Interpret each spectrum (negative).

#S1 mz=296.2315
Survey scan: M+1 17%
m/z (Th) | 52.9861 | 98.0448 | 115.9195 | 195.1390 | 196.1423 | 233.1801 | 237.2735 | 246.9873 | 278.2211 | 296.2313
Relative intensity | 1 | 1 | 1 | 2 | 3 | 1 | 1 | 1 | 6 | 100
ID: The ion is C18H31O3-. What was isolated is the M+1 isotope of that ion. Eluted at 117 s. CE 21.5.

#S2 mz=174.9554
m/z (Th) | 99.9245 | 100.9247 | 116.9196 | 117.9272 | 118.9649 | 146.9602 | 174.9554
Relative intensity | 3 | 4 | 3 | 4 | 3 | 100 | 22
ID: Likely inorganic or metal-containing ion. Confidence 0.80. Eluted at 120 s. CE 21.5.

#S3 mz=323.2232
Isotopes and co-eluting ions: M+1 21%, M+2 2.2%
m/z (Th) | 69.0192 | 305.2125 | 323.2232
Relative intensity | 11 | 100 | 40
ion | - | C19H29O3- | C19H31O4- precursor
ID: Best ion formula, uncertain: C19H31O4-. Confidence 0.75. Eluted at 118 s. CE 21.5.
Possible structures for C19H32O4 [M-H]- (probability): CC12CCC3C(CCC4CCCCC43C)C1C(O)(O)C(O)(O)C2, p=0.07 | something else, p=0.93

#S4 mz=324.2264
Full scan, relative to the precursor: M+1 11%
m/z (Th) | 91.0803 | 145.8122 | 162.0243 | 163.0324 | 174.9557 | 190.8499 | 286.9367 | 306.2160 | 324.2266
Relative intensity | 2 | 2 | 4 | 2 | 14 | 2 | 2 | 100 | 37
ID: The ion is C19H31O4-. What was isolated is the M+1 isotope of that ion. Eluted at 119 s. CE 21.5.

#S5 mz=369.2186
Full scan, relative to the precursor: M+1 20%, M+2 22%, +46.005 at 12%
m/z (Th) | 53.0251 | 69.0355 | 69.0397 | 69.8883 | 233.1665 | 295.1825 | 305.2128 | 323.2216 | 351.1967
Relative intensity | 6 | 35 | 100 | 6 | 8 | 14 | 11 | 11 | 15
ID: Best ion formula, uncertain: C22H29N2O3-. This scan alone may not settle the call. Eluted at 119 s. CE 21.5.

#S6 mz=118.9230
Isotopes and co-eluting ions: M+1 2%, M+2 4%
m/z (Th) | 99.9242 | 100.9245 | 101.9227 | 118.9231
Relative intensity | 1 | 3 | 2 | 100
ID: Likely inorganic or metal-containing ion. Confidence 0.80. Eluted at 120 s. CE 21.5.

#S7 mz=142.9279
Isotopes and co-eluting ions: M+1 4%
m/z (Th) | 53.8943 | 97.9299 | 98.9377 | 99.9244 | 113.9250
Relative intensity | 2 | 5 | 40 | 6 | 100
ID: Likely inorganic or metal-containing ion. Confidence 0.80. Eluted at 120 s. CE 21.5.

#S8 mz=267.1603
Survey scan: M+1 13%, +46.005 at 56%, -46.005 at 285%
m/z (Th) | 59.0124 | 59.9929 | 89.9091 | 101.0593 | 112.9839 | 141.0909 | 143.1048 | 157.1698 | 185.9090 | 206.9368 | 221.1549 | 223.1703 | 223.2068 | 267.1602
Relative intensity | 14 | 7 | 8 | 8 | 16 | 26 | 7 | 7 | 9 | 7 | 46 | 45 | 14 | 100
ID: The ion is C15H23O4-. This scan alone may not settle the call. Eluted at 117 s. CE 21.5.

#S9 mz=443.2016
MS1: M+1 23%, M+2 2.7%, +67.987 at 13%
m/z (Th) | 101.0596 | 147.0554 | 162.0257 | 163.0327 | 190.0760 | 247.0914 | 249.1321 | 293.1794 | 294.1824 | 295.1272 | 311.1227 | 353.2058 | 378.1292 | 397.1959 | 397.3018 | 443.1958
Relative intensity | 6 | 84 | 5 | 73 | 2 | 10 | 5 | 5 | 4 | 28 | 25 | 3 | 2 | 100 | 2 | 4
ion | - | - | - | C8H7N2S- | - | C13H15N2OS- | C15H21OS- | - | - | C18H19N2S- | C18H19N2OS- | - | - | C23H29N2O2S- | - | C24H31N2O4S- precursor
ID: Best ion formula, uncertain: C24H31N2O4S-. Confidence 0.51. Eluted at 120 s. CE 21.5.

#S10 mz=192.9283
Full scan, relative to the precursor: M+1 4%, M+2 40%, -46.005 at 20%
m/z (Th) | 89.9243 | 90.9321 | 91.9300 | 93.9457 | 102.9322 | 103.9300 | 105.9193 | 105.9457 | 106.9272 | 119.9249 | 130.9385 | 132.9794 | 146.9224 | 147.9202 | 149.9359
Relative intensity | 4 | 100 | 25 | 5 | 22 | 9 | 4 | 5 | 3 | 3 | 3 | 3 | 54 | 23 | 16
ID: Likely inorganic or metal-containing ion. Confidence 0.80. Eluted at 118 s. CE 21.5.

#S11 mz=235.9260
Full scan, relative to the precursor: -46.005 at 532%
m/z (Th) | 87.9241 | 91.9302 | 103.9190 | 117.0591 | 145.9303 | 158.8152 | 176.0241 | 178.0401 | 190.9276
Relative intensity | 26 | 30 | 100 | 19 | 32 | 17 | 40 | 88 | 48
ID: Likely inorganic or metal-containing ion. Confidence 0.80. Eluted at 119 s. CE 21.5.

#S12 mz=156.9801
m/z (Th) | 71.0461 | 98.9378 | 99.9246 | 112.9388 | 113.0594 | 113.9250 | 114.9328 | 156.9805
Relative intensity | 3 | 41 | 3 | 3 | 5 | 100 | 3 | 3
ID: Likely inorganic or metal-containing ion. Confidence 0.80. Eluted at 120 s. CE 21.5.

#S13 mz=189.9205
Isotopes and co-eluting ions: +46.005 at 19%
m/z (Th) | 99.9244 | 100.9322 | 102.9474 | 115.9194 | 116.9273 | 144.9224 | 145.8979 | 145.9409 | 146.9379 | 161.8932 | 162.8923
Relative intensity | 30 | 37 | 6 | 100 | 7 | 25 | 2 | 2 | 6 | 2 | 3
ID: Likely inorganic or metal-containing ion. Confidence 0.80. Eluted at 118 s. CE 21.5.

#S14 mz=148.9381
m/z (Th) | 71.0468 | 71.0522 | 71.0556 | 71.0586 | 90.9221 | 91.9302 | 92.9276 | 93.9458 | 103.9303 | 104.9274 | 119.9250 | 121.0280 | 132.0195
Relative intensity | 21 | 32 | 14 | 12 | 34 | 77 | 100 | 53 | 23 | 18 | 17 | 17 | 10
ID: Likely inorganic or metal-containing ion. Confidence 0.80. The spectrum may be mixed. Eluted at 119 s. CE 21.5.

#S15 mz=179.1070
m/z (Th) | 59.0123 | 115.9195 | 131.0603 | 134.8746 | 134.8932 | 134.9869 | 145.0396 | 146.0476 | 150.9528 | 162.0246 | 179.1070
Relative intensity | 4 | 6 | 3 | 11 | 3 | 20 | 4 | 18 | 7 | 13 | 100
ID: Likely inorganic or metal-containing ion. This scan alone may not settle the call. Confidence 0.78. The spectrum may be mixed. Eluted at 117 s. CE 21.5.

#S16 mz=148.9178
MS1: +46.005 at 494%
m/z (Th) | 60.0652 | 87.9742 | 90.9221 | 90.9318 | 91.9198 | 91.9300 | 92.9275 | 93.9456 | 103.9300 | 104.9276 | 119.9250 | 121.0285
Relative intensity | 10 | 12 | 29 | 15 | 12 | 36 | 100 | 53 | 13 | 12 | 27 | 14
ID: Likely inorganic or metal-containing ion. Confidence 0.80. Eluted at 117 s. CE 21.5.

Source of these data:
Organism: Solanum lycopersicum
Acquired on: Thermo Q Exactive Plus Orbitrap
Preparation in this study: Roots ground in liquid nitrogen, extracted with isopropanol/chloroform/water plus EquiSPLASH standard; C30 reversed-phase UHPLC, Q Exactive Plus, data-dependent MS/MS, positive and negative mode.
Strain: Moneymaker
Treatment: control (no waterlogging)
Extract: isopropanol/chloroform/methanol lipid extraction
Material: roots
Method: C30 reversed phase, negative mode
Dataset: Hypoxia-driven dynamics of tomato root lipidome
